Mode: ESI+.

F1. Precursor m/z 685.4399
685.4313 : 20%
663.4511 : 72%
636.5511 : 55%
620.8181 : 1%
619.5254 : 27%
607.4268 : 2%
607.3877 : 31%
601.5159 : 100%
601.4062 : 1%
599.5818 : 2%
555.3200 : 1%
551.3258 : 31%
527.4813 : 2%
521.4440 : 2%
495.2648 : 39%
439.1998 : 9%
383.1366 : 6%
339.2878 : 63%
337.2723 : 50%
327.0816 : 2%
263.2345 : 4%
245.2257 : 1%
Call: Tentative composition C42H63NaO4P+. This scan alone may not settle the call. Much of the strong signal is not assigned to this ion. RT 463 s.

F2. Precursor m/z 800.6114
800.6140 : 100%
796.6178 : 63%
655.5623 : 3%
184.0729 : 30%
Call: Tentative composition C45H87NO8P+. RT 447 s.

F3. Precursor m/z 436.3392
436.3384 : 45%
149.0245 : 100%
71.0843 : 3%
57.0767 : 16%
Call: The ion is C26H46NO4+. This scan alone may not settle the call. RT 442 s.

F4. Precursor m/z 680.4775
680.4767 : 10% precursor
663.4517 : 100% C42H64O4P+
660.5530 : 2%
607.3891 : 26% C38H56O4P+
575.4995 : 2%
551.3268 : 19% C34H48O4P+
495.2642 : 16% C30H40O4P+
439.2005 : 3%
339.2886 : 1%
Call: Likely Tris(2,4-di-tert-butylphenyl)phosphate, CC(C)(C)c1ccc(OP(=O)(Oc2ccc(C(C)(C)C)cc2C(C)(C)C)Oc2ccc(C(C)(C)C)cc2C(C)(C)C)c(C(C)(C)C)c1 (C42H63O4P, [M+NH4]+). Confidence 0.73. RT 461 s.
Chance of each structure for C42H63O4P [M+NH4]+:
  Tris(2,4-di-tert-butylphenyl)phosphate, CC(C)(C)c1ccc(OP(=O)(Oc2ccc(C(C)(C)C)cc2C(C)(C)C)Oc2ccc(C(C)(C)C)cc2C(C)(C)C)c(C(C)(C)C)c1 73%
  tris(3,5-ditert-butylphenyl) phosphate, CC(C)(C)c1cc(OP(=O)(Oc2cc(C(C)(C)C)cc(C(C)(C)C)c2)Oc2cc(C(C)(C)C)cc(C(C)(C)C)c2)cc(C(C)(C)C)c1 4%
  none of these 23%

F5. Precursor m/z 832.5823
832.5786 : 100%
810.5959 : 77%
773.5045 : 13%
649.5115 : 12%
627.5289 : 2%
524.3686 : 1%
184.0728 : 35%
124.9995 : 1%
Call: The ion is C46H84NNaO8P+. This ion alone may not settle the call. RT 426 s.

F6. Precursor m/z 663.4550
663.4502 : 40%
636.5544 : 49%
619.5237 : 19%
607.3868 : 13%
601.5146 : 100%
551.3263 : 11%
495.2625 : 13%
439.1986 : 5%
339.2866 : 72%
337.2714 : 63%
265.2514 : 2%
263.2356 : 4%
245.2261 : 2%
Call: C42H64O4P+; most likely C42H63O4P as [M+H]+. No structure assigned. RT 463 s.

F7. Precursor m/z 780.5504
780.5596 : 100% precursor
721.4703 : 10%
639.5643 : 10%
597.5001 : 2%
597.4814 : 4%
449.3338 : 7%
449.2924 : 2%
413.2646 : 35%
392.3009 : 1%
391.3182 : 2% C25H43O3+
391.2845 : 19% C24H39O4+
389.3000 : 6%
388.2921 : 1%
301.1435 : 3% C18H21O4+
279.1579 : 7% C16H23O4+
209.0815 : 7% C11H13O4+
191.0700 : 3% C11H11O3+
184.0723 : 4% C5H15NO4P+
167.0331 : 4% C8H7O4+
149.0229 : 12% C8H5O3+
146.9831 : 2% C4H4O4P+
118.1212 : 2% C6H16NO+
Call: C44H79NO8P+; most likely C44H79NO8P as [M]+. No structure assigned. Confidence 0.71. RT 459 s.

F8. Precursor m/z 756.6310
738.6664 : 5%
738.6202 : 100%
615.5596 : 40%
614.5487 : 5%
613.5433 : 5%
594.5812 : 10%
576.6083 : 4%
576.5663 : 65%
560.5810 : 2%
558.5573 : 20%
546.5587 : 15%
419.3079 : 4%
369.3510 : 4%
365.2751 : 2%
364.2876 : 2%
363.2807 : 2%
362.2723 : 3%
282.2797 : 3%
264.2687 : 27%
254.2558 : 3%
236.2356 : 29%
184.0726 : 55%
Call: Tentative formulas, best first: C44H87NO6P+ 0.18. Losses from the precursor: H2O to 738.6202, C6H12O6 to 576.5663. RT 445 s.

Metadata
Organism or sample type: Homo sapiens
Material: plasma
Study: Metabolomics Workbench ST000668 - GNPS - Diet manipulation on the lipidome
